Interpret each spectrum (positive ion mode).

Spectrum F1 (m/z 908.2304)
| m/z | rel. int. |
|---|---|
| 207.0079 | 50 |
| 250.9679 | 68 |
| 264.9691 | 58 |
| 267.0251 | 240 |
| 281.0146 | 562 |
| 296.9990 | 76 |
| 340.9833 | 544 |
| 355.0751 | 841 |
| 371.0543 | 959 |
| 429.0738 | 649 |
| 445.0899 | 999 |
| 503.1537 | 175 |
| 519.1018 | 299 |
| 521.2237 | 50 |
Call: Reads as siloxane background ion. This scan alone may not settle the call. Eluted at 58.4 min.

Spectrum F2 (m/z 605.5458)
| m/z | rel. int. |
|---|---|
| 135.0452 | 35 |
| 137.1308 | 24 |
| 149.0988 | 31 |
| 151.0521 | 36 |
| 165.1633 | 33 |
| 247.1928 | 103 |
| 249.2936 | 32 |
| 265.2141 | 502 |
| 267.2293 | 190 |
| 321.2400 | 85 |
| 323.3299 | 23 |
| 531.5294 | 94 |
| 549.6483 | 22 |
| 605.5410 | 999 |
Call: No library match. Tentative formulas, best first: C39H73O4+ 0.79. If right, neutral C39H72O4, [M+H]+. Under C39H73O4+: assigned ions: 323.3299 C22H43O+, 321.2400 C20H33O3+, 267.2293 C17H31O2+, 265.2141 C17H29O2+, 165.1633 C12H21+, 137.1308 C10H17+. Eluted at 58.4 min.

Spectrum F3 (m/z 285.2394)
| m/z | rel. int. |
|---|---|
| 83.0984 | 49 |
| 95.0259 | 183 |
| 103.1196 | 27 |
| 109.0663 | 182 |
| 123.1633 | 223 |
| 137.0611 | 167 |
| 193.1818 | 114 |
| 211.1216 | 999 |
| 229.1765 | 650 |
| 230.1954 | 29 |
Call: Composition C17H33O3+; not identified further. This scan alone may not settle the call. Some main peaks are unassigned, so the spectrum may be mixed. Eluted at 57.5 min.

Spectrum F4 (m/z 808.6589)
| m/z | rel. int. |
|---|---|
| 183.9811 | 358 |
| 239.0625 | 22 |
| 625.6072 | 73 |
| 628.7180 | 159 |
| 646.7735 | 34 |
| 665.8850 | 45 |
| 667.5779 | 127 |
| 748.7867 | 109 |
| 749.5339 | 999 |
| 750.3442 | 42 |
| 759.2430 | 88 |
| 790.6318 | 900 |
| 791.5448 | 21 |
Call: Tentative composition C48H90NO8+. This scan alone may not settle the call. Some main peaks are unassigned, so the spectrum may be mixed. Eluted at 58.5 min.

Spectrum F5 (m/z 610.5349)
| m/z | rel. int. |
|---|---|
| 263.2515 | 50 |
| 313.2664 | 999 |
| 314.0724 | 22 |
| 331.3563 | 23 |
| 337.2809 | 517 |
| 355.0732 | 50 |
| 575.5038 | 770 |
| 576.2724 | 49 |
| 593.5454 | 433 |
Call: Composition C37H72NO5+; not identified further. Some main peaks are unassigned, so the spectrum may be mixed. Eluted at 58.6 min.

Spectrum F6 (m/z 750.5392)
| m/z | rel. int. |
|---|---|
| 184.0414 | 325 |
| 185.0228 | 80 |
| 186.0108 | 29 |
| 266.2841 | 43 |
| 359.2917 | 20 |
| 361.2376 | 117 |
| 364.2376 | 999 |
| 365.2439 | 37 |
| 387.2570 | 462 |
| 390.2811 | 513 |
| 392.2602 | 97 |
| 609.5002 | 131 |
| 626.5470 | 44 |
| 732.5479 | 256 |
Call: Tentative composition C43H77NO7P+. This scan alone may not settle the call. Eluted at 57.0 min.

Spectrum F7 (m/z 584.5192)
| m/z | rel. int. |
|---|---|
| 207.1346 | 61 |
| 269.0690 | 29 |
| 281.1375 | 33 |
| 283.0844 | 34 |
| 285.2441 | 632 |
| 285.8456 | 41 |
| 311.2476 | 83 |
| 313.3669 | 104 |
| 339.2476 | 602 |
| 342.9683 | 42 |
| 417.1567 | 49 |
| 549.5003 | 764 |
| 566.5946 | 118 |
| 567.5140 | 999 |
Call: Tentative composition C35H70NO5+. Some main peaks are unassigned, so the spectrum may be mixed. Eluted at 57.7 min.

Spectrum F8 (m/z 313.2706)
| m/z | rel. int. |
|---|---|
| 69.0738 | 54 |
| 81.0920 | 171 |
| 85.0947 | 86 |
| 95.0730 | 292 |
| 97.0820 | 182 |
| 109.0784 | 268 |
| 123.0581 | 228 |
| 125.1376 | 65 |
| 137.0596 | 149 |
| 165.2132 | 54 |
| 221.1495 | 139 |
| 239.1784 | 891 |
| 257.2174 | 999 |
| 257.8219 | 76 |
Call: Composition C19H37O3+; not identified further. This scan alone may not settle the call. Some main peaks are unassigned, so the spectrum may be mixed. Eluted at 57.5 min.

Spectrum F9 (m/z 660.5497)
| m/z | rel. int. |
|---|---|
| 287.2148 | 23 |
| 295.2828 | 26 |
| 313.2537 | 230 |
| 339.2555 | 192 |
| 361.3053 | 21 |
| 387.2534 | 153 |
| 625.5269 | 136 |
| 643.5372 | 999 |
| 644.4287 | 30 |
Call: Composition C41H74NO5+; not identified further. This scan alone may not settle the call. Some main peaks are unassigned, so the spectrum may be mixed. Eluted at 58.5 min.

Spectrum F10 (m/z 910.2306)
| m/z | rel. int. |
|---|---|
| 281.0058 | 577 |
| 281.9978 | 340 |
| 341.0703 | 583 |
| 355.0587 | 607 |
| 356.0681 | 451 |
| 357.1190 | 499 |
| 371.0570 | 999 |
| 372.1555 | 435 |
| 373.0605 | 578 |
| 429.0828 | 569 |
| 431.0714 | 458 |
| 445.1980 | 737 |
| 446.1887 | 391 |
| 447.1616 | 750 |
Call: Reads as siloxane background ion. This scan alone may not settle the call. Eluted at 58.4 min.

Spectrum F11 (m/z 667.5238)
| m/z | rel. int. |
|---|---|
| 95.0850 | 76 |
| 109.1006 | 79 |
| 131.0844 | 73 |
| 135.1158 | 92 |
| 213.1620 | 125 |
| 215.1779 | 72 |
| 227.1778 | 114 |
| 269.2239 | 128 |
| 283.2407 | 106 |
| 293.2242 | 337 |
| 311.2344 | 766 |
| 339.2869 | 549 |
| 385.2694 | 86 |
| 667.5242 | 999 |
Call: Ion C43H71O5+, likely [M+H]+ of C43H70O5; structure open. Eluted at 57.9 min.
Peaks:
  95.0850 C7H11+
  109.1006 C8H13+
  131.0844 C10H11+
  135.1158 C10H15+
  213.1620 C16H21+
  215.1779 C16H23+
  227.1778 C17H23+
  269.2239 C20H29+
  283.2407 C21H31+
  293.2242 C22H29+
  311.2344 C22H31O+
  339.2869 C21H39O3+
  667.5242 precursor

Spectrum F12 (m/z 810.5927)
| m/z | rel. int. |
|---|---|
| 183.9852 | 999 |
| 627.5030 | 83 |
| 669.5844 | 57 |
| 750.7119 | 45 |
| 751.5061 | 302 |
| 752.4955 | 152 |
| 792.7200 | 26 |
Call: Tentative composition C46H85NO8P+. This scan alone may not settle the call. Some main peaks are unassigned, so the spectrum may be mixed. Eluted at 58.0 min.

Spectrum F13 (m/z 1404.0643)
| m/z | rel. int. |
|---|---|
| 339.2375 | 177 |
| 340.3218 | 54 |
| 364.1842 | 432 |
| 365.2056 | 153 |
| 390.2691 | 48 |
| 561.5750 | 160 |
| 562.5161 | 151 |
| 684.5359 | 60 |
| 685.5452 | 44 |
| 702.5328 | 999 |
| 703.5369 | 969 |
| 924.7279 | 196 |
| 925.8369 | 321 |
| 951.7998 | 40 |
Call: Tentative composition C78H153N2O14P2+. Another ion of the same compound would help confirm this. Some main peaks are unassigned, so the spectrum may be mixed. Eluted at 57.4 min.

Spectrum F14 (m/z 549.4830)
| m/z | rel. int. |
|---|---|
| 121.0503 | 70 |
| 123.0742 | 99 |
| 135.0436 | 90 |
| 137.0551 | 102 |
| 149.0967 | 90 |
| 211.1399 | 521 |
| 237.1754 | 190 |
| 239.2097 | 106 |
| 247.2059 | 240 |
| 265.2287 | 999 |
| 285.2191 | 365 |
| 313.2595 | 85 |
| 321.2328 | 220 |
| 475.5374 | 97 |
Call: Composition C35H65O4+; not identified further. This scan alone may not settle the call. Eluted at 57.8 min.

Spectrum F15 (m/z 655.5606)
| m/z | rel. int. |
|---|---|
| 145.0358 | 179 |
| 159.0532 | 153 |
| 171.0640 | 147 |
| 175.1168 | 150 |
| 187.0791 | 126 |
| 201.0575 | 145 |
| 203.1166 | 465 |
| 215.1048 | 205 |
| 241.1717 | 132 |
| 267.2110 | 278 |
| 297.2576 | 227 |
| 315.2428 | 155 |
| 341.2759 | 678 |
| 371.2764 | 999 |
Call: Composition C43H75O4+; not identified further. This scan alone may not settle the call. Some main peaks are unassigned, so the spectrum may be mixed. Eluted at 58.3 min.

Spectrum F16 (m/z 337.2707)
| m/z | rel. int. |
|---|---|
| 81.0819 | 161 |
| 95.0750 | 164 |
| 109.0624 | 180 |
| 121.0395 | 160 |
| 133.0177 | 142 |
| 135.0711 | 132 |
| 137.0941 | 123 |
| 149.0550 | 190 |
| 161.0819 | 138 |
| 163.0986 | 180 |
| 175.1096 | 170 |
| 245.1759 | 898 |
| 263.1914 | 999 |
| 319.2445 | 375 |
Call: Composition C21H37O3+; not identified further. This scan alone may not settle the call. Some main peaks are unassigned, so the spectrum may be mixed. Eluted at 58.5 min.

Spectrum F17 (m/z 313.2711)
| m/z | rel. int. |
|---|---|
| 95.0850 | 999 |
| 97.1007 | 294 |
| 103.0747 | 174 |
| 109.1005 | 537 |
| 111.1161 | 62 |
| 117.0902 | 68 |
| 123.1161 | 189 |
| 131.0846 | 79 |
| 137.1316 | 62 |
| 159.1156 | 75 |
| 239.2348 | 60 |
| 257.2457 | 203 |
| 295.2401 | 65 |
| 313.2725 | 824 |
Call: Likely the lipid MG 16:0 (C19H38O4, [M+H-H2O]+). Eluted at 58.4 min.
Peaks:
  95.0850 C7H11+
  97.1007 C7H13+
  103.0747 C5H11O2+
  109.1005 C8H13+
  111.1161 C8H15+
  117.0902 C6H13O2+
  123.1161 C9H15+
  131.0846 C10H11+
  137.1316 C10H17+
  159.1156 C12H15+
  239.2348 C16H31O+ loss of C3H6O2
  257.2457 C16H33O2+ loss of C3H4O
  313.2725 precursor

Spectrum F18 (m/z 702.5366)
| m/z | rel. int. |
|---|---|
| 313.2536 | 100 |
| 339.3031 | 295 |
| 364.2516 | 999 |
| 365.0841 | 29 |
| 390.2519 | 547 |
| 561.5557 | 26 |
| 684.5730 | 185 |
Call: Tentative composition C39H77NO7P+. Class: Glycerophospholipids. This scan alone may not settle the call. Eluted at 57.3 min.
Peaks:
  339.3031 C25H39+

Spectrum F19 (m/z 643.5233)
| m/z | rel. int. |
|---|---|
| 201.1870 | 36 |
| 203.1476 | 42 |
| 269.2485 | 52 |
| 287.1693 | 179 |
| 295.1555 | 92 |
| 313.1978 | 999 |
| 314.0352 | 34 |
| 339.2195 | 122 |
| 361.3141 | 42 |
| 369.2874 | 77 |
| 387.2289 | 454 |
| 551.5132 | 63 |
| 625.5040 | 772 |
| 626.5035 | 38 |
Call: Composition C41H71O5+; not identified further. This scan alone may not settle the call. Eluted at 58.5 min.

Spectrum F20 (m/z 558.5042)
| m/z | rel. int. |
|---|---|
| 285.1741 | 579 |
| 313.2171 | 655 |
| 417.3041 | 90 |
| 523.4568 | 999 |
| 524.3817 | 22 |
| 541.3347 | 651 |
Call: Tentative composition C33H68NO5+. This scan alone may not settle the call. Eluted at 57.4 min.

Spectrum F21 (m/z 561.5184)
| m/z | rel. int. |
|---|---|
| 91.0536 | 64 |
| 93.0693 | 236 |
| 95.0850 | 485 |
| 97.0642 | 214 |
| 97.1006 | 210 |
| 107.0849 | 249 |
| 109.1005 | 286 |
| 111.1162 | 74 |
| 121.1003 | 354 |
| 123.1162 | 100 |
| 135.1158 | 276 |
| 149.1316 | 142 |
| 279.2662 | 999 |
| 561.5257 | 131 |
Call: Ion C37H69O3+, likely [M+H]+ of C37H68O3; structure open. Eluted at 57.5 min.
Peaks:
  91.0536 C7H7+
  93.0693 C7H9+
  95.0850 C7H11+
  97.0642 C6H9O+
  97.1006 C7H13+
  107.0849 C8H11+
  109.1005 C8H13+
  111.1162 C8H15+
  121.1003 C9H13+
  123.1162 C9H15+
  135.1158 C10H15+
  149.1316 C11H17+
  279.2662 C19H35O+
  561.5257 precursor

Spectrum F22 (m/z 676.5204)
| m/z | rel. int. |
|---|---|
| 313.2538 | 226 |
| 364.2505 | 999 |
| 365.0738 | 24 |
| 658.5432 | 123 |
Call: Tentative composition C37H75NO7P+. Eluted at 57.1 min.

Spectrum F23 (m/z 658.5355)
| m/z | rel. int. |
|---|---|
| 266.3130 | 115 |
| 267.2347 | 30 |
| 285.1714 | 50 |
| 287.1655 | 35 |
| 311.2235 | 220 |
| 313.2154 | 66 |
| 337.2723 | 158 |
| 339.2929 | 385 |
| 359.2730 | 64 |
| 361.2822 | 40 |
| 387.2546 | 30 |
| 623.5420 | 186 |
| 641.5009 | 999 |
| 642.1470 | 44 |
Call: Tentative composition C41H72NO5+. Eluted at 57.1 min.

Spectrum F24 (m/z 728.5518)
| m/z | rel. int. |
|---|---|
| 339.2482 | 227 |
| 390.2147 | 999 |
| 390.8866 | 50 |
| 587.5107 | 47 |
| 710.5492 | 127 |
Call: Composition C41H79NO7P+; not identified further. This scan alone may not settle the call. Eluted at 57.6 min.
Peaks:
  587.5107 C35H72O4P+

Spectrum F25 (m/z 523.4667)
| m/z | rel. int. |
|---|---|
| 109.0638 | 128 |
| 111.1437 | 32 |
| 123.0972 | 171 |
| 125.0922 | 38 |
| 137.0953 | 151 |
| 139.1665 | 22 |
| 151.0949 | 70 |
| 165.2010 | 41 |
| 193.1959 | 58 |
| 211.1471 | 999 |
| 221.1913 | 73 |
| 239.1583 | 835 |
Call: Tentative composition C33H63O4+. Eluted at 57.4 min.
Peaks:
  109.0638 C7H9O+
  137.0953 C9H13O+
  151.0949 C6H15O4+
  211.1471 C16H19+

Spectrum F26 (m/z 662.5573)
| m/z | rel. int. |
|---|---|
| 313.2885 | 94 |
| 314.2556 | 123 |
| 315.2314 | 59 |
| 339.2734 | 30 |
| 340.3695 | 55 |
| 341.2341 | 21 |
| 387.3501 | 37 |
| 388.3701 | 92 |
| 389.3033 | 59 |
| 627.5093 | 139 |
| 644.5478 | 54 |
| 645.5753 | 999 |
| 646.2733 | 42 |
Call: Tentative composition C41H74NO5+. What was isolated is the M+2 isotope of that ion. Eluted at 58.4 min.

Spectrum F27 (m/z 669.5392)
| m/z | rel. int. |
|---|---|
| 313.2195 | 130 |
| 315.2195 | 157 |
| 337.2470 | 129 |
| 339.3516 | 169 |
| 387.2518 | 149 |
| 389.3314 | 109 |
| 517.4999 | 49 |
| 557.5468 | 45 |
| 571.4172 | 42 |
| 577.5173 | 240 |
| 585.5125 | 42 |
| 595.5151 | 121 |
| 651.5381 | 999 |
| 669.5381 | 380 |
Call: Composition C43H73O5+; not identified further. This scan alone may not settle the call. Eluted at 58.5 min.

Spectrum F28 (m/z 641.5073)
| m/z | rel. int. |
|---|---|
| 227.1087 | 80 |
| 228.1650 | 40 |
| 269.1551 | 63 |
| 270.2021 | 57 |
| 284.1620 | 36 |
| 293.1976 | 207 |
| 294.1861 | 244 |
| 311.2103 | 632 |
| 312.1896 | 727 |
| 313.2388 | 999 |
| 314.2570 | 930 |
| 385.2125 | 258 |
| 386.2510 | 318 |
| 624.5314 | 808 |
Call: Tentative composition C41H69O5+. This scan alone may not settle the call. Some main peaks are unassigned, so the spectrum may be mixed. Eluted at 57.6 min.

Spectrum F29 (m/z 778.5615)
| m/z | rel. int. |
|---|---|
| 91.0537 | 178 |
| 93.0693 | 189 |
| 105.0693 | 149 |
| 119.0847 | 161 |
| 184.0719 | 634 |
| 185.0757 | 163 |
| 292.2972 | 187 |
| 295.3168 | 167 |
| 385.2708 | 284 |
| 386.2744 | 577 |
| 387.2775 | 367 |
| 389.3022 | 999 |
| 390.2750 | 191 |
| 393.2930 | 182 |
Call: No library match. No formula scored well. Low-mass fragments fit 119.0847 C9H11+, 105.0693 C8H9+, 93.0693 C7H9+, 91.0537 C7H7+. Eluted at 57.2 min.

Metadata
Organism or sample type: Mus musculus
Material: lung
Strain: C57BL/6J
Method: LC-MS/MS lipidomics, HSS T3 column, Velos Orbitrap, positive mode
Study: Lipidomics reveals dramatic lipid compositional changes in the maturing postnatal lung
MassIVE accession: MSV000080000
